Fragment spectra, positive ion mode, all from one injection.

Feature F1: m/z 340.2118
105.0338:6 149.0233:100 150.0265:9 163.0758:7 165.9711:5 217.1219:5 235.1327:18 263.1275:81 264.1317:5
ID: Unknown. Observed at 253 s.

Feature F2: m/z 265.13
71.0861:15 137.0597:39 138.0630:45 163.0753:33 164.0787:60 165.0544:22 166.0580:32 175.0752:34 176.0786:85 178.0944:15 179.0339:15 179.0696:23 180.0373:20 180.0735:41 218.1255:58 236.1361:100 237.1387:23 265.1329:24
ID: By mass alone: 71.0861 C5H11+. Observed at 254 s.

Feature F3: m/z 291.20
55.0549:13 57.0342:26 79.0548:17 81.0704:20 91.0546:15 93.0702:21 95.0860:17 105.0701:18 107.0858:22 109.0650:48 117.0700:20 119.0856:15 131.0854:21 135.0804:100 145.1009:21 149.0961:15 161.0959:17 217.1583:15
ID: By mass alone: 91.0546 C7H7+, 81.0704 C6H9+, 79.0548 C6H7+, 57.0342 C3H5O+, 55.0549 C4H7+. Observed at 254 s.

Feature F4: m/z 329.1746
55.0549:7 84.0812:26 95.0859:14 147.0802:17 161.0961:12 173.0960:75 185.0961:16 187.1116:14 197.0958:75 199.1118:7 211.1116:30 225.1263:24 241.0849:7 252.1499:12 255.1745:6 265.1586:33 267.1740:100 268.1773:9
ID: By mass alone: 161.0961 C11H13O+, 95.0859 C7H11+, 84.0812 C5H10N+, 55.0549 C4H7+. Possible markers: 84.0812 (lysine or pipecolate immonium). Observed at 255 s.

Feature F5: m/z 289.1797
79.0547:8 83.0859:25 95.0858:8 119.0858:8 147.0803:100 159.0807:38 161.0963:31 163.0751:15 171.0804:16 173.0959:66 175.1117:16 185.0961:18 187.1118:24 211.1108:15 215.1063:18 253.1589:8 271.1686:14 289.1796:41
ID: By mass alone: 119.0858 C9H11+, 95.0858 C7H11+, 83.0859 C6H11+, 79.0547 C6H7+. Observed at 256 s.

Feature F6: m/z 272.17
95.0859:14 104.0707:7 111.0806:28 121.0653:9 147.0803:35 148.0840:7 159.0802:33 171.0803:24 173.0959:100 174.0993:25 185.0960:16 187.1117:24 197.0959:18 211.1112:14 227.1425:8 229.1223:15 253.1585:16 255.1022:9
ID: By mass alone: 111.0806 C7H11O+, 95.0859 C7H11+. Observed at 256 s.

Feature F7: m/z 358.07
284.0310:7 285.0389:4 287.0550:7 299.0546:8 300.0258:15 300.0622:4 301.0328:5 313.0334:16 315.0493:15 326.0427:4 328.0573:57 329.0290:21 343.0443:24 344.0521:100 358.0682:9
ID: Likely iron adduct ion: FeC14H22O7+. Observed at 256 s.

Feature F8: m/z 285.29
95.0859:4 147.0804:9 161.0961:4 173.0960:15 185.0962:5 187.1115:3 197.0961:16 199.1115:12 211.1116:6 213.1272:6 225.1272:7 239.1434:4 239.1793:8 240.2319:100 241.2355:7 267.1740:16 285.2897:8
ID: No confident match or formula. Observed at 257 s.

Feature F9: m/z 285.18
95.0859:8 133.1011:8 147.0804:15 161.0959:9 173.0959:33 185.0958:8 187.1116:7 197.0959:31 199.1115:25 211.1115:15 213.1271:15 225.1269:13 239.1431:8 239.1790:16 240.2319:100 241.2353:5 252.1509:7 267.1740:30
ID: By mass alone: 133.1011 C10H13+, 95.0859 C7H11+. Observed at 258 s.

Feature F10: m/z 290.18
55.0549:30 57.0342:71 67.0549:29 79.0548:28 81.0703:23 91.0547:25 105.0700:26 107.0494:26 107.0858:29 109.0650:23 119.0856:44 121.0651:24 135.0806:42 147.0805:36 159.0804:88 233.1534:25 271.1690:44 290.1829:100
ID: By mass alone: 81.0703 C6H9+, 79.0548 C6H7+, 67.0549 C5H7+, 55.0549 C4H7+. Observed at 259 s.

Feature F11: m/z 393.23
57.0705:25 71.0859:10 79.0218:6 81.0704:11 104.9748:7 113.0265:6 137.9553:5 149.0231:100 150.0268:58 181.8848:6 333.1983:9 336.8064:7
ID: By mass alone: 81.0704 C6H9+, 71.0859 C5H11+, 57.0705 C4H9+. Observed at 260 s.

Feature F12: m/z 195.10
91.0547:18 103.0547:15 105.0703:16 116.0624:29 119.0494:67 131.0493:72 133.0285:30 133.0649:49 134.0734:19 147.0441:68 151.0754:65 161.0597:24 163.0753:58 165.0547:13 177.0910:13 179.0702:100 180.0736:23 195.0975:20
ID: By mass alone: 105.0703 C8H9+. Observed at 262 s.

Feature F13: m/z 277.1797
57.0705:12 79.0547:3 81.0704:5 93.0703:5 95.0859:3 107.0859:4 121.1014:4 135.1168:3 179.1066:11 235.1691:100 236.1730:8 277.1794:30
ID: By mass alone: 93.0703 C7H9+, 57.0705 C4H9+. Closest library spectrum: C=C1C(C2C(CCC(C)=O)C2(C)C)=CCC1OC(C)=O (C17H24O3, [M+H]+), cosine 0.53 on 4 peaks; too weak to name it. Observed at 262 s.

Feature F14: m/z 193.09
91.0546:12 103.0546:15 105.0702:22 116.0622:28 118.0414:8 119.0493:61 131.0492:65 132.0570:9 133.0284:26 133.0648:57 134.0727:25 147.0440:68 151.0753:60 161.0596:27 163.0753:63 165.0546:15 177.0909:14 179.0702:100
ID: No annotation. Observed at 262 s.

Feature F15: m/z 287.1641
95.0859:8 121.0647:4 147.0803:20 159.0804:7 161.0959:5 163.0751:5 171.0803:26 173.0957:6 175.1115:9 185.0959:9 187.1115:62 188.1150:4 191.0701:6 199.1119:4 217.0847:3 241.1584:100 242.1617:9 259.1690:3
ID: By mass alone: 159.0804 C11H11O+, 95.0859 C7H11+. Observed at 263 s.

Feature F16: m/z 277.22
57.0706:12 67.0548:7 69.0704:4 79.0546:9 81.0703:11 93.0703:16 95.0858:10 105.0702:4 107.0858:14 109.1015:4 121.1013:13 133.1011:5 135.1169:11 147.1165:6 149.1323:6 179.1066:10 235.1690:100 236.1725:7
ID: By mass alone: 67.0548 C5H7+, 57.0706 C4H9+. Observed at 263 s.

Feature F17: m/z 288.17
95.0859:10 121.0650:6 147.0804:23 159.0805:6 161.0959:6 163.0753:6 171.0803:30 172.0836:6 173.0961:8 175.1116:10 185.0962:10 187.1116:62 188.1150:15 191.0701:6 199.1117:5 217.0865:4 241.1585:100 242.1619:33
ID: By mass alone: 147.0804 C10H11O+, 121.0650 C8H9O+, 95.0859 C7H11+. Observed at 264 s.

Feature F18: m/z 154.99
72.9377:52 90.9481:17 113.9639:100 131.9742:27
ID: Reads as inorganic or metal-containing ion. Observed at 265 s.

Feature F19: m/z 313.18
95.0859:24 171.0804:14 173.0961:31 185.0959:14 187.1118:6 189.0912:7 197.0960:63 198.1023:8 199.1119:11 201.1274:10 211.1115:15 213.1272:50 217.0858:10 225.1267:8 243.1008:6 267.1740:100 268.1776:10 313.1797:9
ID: By mass alone: 95.0859 C7H11+. Observed at 266 s.

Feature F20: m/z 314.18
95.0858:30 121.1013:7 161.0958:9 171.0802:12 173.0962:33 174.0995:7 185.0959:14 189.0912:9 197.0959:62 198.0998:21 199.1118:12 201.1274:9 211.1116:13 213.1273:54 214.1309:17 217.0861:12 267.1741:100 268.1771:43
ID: By mass alone: 121.1013 C9H13+, 95.0858 C7H11+. Observed at 266 s.

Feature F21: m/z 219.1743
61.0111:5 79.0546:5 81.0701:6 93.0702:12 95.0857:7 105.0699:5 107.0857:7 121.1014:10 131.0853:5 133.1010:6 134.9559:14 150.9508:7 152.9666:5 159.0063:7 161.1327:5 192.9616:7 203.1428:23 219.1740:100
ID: By mass alone: 161.1327 C12H17+, 133.1010 C10H13+, 131.0853 C10H11+, 121.1014 C9H13+, 107.0857 C8H11+, 105.0699 C8H9+, 95.0857 C7H11+, 93.0702 C7H9+, 81.0701 C6H9+, 79.0546 C6H7+. Observed at 267 s.

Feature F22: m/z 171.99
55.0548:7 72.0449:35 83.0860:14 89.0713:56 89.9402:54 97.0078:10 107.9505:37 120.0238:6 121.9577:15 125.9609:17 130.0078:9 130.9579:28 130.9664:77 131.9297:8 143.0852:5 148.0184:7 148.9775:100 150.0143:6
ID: Reads as inorganic or metal-containing ion. Observed at 268 s.

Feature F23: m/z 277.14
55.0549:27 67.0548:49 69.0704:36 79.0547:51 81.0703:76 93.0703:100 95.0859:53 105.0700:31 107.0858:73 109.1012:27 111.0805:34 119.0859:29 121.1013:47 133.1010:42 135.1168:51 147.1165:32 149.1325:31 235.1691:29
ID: By mass alone: 149.1325 C11H17+, 135.1168 C10H15+, 133.1010 C10H13+, 121.1013 C9H13+, 119.0859 C9H11+, 111.0805 C7H11O+, 109.1012 C8H13+, 107.0858 C8H11+, 105.0700 C8H9+, 95.0859 C7H11+, 93.0703 C7H9+, 81.0703 C6H9+, 79.0547 C6H7+, 69.0704 C5H9+, 67.0548 C5H7+, 55.0549 C4H7+. Observed at 269 s.

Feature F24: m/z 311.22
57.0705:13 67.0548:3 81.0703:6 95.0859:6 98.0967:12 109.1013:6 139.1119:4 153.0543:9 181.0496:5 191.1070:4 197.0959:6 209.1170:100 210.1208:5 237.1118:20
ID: By mass alone: 109.1013 C8H13+, 98.0967 C6H12N+, 95.0859 C7H11+, 81.0703 C6H9+, 57.0705 C4H9+. Observed at 269 s.

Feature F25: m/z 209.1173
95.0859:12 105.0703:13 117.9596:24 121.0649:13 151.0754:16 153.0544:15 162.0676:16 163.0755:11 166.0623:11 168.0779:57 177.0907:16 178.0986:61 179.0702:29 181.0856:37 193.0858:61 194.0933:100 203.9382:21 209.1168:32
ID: By mass alone: 121.0649 C8H9O+, 105.0703 C8H9+, 95.0859 C7H11+. Observed at 269 s.

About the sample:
Organism or sample type: Euphorbiaceae
MS platform: Q-Exactive Plus
Preparation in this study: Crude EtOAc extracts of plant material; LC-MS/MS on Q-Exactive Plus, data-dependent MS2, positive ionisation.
Material: plant crude extract
Extract: ethyl acetate
Method: Q-Exactive Plus, ddMS2, positive mode
Setting: New Caledonia
Project: New Caledonian Euphorbiaceae part2
